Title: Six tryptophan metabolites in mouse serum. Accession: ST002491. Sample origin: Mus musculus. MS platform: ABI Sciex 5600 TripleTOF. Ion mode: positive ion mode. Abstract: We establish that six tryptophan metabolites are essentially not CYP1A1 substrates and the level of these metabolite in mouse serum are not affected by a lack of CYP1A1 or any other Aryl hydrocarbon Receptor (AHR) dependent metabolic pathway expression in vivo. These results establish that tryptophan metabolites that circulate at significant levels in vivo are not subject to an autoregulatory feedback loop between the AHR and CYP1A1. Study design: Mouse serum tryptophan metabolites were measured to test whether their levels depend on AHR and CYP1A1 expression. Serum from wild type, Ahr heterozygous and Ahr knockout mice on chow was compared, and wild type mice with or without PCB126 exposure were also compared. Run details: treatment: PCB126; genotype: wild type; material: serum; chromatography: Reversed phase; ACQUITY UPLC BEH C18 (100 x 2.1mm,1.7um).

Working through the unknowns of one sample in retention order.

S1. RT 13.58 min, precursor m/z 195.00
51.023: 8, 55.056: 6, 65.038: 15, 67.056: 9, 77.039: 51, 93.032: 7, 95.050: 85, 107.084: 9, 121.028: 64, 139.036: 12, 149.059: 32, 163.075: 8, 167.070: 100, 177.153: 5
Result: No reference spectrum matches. No formula scored well.

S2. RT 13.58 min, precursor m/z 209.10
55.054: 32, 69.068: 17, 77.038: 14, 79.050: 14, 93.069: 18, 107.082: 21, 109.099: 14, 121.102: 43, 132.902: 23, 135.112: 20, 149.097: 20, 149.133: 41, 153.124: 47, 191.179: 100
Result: Likely inorganic or metal-containing ion. A better scan would help confirm this. Estimated probability 0.78.

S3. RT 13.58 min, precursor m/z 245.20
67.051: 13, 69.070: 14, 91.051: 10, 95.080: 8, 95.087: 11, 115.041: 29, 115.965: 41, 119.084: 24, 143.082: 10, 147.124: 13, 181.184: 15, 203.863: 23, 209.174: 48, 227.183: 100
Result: Likely inorganic or metal-containing ion. A better scan would help confirm this. Estimated probability 0.78.

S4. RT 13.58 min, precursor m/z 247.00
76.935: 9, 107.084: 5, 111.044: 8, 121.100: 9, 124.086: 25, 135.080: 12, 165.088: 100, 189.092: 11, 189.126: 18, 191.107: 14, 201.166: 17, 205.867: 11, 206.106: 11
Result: Likely inorganic or metal-containing ion. A better scan would help confirm this. Estimated probability 0.78.

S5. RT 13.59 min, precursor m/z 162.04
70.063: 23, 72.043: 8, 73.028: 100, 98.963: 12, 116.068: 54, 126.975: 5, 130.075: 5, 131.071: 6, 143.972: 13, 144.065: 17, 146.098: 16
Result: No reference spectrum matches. No formula scored well.

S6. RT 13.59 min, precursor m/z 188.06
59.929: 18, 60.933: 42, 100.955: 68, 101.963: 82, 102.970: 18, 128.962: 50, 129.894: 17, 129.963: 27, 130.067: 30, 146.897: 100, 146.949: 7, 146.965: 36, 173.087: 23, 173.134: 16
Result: Likely inorganic or metal-containing ion. A better scan would help confirm this. Estimated probability 0.78.

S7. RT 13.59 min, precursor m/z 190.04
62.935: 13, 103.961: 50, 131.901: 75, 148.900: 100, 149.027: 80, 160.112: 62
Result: Likely inorganic or metal-containing ion. A better scan would help confirm this. Estimated probability 0.78.

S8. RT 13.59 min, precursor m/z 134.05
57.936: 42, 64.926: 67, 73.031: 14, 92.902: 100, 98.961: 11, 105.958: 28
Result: Likely inorganic or metal-containing ion. Estimated probability 0.80.
